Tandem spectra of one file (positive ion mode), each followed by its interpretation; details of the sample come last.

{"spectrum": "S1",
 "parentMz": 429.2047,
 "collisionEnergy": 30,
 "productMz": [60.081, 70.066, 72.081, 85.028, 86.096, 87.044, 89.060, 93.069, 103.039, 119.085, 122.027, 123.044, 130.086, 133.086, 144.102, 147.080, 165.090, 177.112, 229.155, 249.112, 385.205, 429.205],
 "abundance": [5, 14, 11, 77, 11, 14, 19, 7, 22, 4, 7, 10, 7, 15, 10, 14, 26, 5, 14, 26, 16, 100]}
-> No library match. Formula candidates: C20H33N2O6S+ (score 0.50, explains 100%). Low-mass fragments fit 144.102 C7H14NO2+, 133.086 C6H13O3+, 119.085 C9H11+, 103.039 C4H7O3+, 93.069 C7H9+, 89.060 C4H9O2+, 87.044 C4H7O2+, 86.096 C5H12N+, 85.028 C4H5O2+, 72.081 C4H10N+, 70.066 C4H8N+, 60.081 C3H10N+. tR 355 s.

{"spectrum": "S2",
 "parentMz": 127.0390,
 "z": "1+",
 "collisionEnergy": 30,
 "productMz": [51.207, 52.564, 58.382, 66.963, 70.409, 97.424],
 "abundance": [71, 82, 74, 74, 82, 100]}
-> Best ion formula, uncertain: C6H7O3+. Another ion of the same compound would help confirm this. Some main peaks are unassigned, so the spectrum may be mixed. tR 361 s.

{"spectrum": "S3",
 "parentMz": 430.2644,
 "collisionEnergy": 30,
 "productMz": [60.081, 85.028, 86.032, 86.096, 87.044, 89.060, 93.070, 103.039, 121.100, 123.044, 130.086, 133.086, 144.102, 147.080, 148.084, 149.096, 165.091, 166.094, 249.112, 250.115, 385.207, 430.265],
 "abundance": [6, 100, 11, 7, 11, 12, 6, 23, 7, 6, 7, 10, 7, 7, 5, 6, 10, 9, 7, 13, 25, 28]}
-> Likely formula C18H36O10 ([M+NH4]+, ion C18H40NO10+). This scan alone may not settle the call. Estimated probability 0.87. tR 361 s.
Peaks:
  85.028 C4H5O2+
  87.044 C4H7O2+
  89.060 C4H9O2+
  93.070 C7H9+
  103.039 C4H7O3+
  121.100 C9H13+
  123.044 C7H7O2+
  133.086 C6H13O3+
  147.080 C10H11O+
  149.096 C10H13O+
  165.091 C10H13O2+
  385.207 C16H33O10+ (loss of C2H7N)
  430.265 C18H40NO10+ (precursor)
Possible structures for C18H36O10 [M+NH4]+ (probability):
  CCOC(=O)COCCOCCOCCOCCOCCOCCOCCO: 0.28
  COC(=O)CCOCCOCCOCCOCCOCCOCCOCCO: 0.11
  other: 0.61

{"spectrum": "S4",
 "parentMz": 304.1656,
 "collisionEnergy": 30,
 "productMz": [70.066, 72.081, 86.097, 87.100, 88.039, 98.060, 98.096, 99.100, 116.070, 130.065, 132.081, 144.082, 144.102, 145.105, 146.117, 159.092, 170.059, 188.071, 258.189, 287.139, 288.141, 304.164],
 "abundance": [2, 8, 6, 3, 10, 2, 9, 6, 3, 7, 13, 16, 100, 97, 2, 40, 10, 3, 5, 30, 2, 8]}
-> Likely tryptophylvaline, CC(C)C(NC(=O)C(N)Cc1c[nH]c2ccccc12)C(=O)O or a close isomer (C16H21N3O3, [M+H]+). Likely class: Carboxylic acids and derivatives. This scan alone may not settle the call. Estimated probability 0.70. The spectrum may be mixed. tR 357 s.
Peaks:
  72.081 C4H10N+
  86.097 C5H12N+
  88.039 C3H6NO2+
  98.096 C6H12N+
  130.065 C9H8N+
  132.081 C9H10N+
  144.082 C10H10N+
  144.102 C7H14NO2+
  159.092 C10H11N2+
  170.059 C11H8NO+
  287.139 C16H19N2O3+ (loss of NH3)
  304.164 C16H22N3O3+ (precursor)
Possible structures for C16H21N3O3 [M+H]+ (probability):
  tryptophylvaline, CC(C)C(NC(=O)C(N)Cc1c[nH]c2ccccc12)C(=O)O: 0.70
  other: 0.30

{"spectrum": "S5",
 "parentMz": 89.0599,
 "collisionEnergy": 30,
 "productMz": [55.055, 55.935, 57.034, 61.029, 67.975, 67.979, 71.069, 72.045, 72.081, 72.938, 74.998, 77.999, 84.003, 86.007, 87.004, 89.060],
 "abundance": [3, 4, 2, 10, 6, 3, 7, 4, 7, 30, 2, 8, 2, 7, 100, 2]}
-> The ion is C4H9O2+. This scan alone may not settle the call. Some main peaks are unassigned, so the spectrum may be mixed. The spectrum may be mixed. tR 352 s.

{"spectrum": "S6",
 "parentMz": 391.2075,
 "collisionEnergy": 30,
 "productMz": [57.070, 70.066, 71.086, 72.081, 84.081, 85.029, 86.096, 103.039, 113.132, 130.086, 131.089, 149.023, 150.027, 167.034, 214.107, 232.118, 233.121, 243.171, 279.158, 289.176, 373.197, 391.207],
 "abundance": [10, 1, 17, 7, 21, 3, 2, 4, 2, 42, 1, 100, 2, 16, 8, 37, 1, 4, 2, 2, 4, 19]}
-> Best ion formula, uncertain: C17H31N2O8+. This spectrum alone may not be enough to confirm it. Estimated probability 0.62. The spectrum may be mixed. tR 362 s.
Peaks:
  57.070 C4H9+
  71.086 C5H11+
  72.081 C4H10N+
  84.081 C5H10N+
  130.086 C6H12NO2+
  149.023 C8H5O3+
  167.034 C8H7O4+
  214.107 C10H16NO4+
  232.118 C10H18NO5+
  391.207 C17H31N2O8+ (precursor)

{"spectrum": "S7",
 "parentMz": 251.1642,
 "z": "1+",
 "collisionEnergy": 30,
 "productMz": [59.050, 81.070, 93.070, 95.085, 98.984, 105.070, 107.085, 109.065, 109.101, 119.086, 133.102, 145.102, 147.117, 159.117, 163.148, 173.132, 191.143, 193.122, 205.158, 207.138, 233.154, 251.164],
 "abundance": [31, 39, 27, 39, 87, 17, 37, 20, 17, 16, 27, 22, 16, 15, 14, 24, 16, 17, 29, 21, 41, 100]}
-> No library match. No formula scored well. Precursor loses H2O to 233.154, CH2O2 to 205.158, C2H4O2 to 191.143. Low-mass fragments fit 173.132 C13H17+, 163.148 C12H19+, 159.117 C12H15+, 147.117 C11H15+, 145.102 C11H13+, 133.102 C10H13+, 119.086 C9H11+, 109.101 C8H13+, 109.065 C7H9O+, 107.085 C8H11+, 105.070 C8H9+, 95.085 C7H11+, 93.070 C7H9+, 81.070 C6H9+, 59.050 C3H7O+. tR 360 s.

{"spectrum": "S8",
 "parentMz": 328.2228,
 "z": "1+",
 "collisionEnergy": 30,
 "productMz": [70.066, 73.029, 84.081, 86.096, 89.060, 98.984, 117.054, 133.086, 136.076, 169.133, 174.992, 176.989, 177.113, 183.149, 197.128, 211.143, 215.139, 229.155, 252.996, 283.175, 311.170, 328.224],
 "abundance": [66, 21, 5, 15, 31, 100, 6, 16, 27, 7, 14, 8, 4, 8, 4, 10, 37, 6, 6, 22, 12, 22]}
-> The ion is C16H30N3O4+. Estimated probability 1.00. The spectrum may be mixed. tR 355 s.
Peaks:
  70.066 C4H8N+
  73.029 C3H5O2+
  84.081 C5H10N+
  86.096 C5H12N+
  117.054 C5H9O3+
  136.076 C8H10NO+
  169.133 C9H17N2O+
  183.149 C10H19N2O+
  197.128 C10H17N2O2+
  215.139 C10H19N2O3+
  229.155 C11H21N2O3+ (loss of C5H9NO)
  328.224 C16H30N3O4+ (precursor)

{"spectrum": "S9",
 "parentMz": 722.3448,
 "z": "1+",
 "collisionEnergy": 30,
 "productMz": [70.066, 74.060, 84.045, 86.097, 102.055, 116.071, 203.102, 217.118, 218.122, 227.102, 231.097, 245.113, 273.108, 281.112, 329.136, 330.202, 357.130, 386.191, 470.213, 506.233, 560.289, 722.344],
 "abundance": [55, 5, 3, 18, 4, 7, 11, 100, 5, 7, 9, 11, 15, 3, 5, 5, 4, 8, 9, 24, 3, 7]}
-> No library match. Formula candidates: C33H53N3NaO13+ (score 0.48, explains 97%). Low-mass fragments fit 116.071 C5H10NO2+, 86.097 C5H12N+, 70.066 C4H8N+. tR 359 s.

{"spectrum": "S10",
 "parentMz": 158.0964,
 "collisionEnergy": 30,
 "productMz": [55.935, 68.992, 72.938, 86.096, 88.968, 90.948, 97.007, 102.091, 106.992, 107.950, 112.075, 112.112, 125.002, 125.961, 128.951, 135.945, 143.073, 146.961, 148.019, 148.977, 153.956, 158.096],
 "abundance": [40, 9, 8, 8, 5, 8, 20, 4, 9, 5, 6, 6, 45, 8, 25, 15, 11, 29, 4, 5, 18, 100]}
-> The ion is C11H12N+. Possibly formed in the source. Some main peaks are unassigned, so the spectrum may be mixed. tR 360 s.

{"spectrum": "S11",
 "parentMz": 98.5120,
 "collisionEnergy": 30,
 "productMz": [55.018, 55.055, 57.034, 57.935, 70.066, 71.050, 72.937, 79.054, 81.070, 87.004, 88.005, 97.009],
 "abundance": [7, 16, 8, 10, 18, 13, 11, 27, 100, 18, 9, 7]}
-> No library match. No formula scored well. tR 353 s.

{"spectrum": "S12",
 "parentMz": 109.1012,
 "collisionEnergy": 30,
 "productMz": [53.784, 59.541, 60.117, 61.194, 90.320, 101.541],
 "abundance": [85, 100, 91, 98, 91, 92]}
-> Best ion formula, uncertain: C8H13+. Possibly formed in the source. Some main peaks are unassigned, so the spectrum may be mixed. tR 362 s.

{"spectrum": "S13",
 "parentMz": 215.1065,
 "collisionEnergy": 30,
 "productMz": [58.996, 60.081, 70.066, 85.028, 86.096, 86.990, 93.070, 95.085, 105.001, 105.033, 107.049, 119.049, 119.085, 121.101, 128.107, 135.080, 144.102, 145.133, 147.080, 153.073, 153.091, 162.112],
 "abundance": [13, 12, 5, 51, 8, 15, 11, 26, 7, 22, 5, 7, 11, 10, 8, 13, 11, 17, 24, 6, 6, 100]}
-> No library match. No formula scored well. Low-mass fragments fit 153.091 C9H13O2+, 135.080 C9H11O+, 121.101 C9H13+, 119.085 C9H11+, 107.049 C7H7O+, 95.085 C7H11+, 93.070 C7H9+, 86.096 C5H12N+, 85.028 C4H5O2+, 60.081 C3H10N+. tR 353 s.

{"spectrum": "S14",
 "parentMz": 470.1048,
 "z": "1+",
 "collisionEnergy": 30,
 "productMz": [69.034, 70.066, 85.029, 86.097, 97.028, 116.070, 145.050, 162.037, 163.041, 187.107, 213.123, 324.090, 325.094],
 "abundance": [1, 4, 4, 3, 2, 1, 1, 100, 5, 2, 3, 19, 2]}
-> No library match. Formula candidates: C19H24N3O7S2+ (score 0.55, explains 100%). Top candidate: [M+H]+ of C19H23N3O7S2. If C19H24N3O7S2+: assigned ions: 324.090 C15H18NO5S+, 162.037 C9H8NS+, 70.066 C4H8N+. tR 358 s.

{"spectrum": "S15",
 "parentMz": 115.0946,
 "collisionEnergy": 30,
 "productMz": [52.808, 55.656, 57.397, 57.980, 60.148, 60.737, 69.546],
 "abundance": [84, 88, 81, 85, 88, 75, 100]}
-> Best ion formula, uncertain: C6H12NO+. The selected precursor is its M+1 isotope peak. tR 356 s.

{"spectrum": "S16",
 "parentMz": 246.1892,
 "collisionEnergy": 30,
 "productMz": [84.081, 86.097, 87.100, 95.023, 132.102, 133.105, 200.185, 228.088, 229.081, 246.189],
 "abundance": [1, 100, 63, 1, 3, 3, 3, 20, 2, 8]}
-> Tentatively CC(C)CC(NC(=O)C(N)C(C)(C)C)C(=O)O or a related isomer (C12H24N2O3, [M+H]+). Likely class: Carboxylic acids and derivatives. The selected precursor is its M+1 isotope peak. Estimated probability 0.51. tR 360 s.

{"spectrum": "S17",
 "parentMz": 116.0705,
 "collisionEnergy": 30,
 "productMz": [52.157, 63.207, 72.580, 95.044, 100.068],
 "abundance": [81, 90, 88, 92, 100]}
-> Best ion formula, uncertain: C5H10NO2+. This scan alone may not settle the call. Some main peaks are unassigned, so the spectrum may be mixed. tR 356 s.

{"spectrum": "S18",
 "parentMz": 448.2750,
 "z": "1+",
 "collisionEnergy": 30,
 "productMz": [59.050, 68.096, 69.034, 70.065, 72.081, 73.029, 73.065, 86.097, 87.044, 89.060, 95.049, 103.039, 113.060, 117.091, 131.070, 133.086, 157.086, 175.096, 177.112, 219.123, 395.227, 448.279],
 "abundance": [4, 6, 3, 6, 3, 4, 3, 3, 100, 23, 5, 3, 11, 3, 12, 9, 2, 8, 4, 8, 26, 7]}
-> Best ion formula, uncertain: C18H42NO11+. Estimated probability 0.66. tR 357 s.
Peaks:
  87.044 C4H7O2+
  89.060 C4H9O2+
  95.049 C6H7O+
  113.060 C6H9O2+
  131.070 C6H11O3+
  133.086 C6H13O3+
  175.096 C8H15O4+
  219.123 C10H19O5+
  395.227 C18H35O9+ (loss of 2 H2O + NH3)
  448.279 C18H42NO11+ (precursor)

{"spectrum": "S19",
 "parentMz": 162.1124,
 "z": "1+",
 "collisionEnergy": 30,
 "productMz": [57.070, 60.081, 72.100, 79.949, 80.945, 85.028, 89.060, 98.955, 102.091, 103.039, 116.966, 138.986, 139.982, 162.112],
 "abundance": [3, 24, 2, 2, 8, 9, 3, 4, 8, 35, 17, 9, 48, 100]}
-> The ion is C7H16NO3+. tR 354 s.

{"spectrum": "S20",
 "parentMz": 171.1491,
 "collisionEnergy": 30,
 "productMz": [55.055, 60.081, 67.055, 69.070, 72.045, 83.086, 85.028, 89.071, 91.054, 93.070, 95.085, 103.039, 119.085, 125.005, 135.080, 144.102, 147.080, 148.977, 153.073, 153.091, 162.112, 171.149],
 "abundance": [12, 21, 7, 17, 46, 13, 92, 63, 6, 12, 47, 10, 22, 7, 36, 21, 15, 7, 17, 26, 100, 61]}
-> The ion is C9H19N2O+. This scan alone may not settle the call. Some main peaks are unassigned, so the spectrum may be mixed. The spectrum may be mixed. tR 354 s.

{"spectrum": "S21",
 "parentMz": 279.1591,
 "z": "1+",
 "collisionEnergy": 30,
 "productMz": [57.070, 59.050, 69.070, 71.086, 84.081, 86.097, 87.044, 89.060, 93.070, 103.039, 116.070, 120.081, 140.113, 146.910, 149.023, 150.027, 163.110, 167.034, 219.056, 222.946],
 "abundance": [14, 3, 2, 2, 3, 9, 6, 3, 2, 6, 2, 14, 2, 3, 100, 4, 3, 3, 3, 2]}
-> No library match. Formula candidates: C16H23O4+ (score 0.67, explains 55%). Top candidate: [M+H]+ of C16H22O4. If C16H23O4+: fragment formulas: 149.023 C8H5O3+, 103.039 C4H7O3+, 87.044 C4H7O2+, 57.070 C4H9+. tR 358 s.

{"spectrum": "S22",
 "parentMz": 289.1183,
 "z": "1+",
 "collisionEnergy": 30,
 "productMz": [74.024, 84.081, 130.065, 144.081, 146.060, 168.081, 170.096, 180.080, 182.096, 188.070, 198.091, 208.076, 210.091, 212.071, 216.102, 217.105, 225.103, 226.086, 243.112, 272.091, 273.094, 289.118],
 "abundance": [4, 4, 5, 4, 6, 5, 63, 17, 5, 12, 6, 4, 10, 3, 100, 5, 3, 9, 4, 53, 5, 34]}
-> Tentatively O=C(O)CCC1NC(C(=O)O)Cc2c1[nH]c1ccccc21 (C15H16N2O4, [M+H]+). Likely class: Harmala alkaloids. Estimated probability 0.59. tR 362 s.
Peaks:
  130.065 C9H8N+
  146.060 C9H8NO+
  168.081 C12H10N+
  170.096 C12H12N+
  180.080 C13H10N+
  182.096 C13H12N+
  188.070 C11H10NO2+
  198.091 C13H12NO+ (loss of C2H5NO3)
  208.076 C14H10NO+ (loss of CH7NO3)
  210.091 C14H12NO+ (loss of CH5NO3)
  216.102 C13H14NO2+ (loss of C2H3NO2)
  226.086 C14H12NO2+ (loss of CH5NO2)
  243.112 C14H15N2O2+ (loss of CH2O2)
  272.091 C15H14NO4+ (loss of NH3)
  289.118 C15H17N2O4+ (precursor)
Possible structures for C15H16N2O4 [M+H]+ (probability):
  O=C(O)CCC1NC(C(=O)O)Cc2c1[nH]c1ccccc21: 0.59
  O=C(O)CCC1(C(=O)O)NCCc2c1[nH]c1ccccc21: 0.04
  other: 0.37

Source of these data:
MS platform: Thermo Scientific Q Exactive Plus
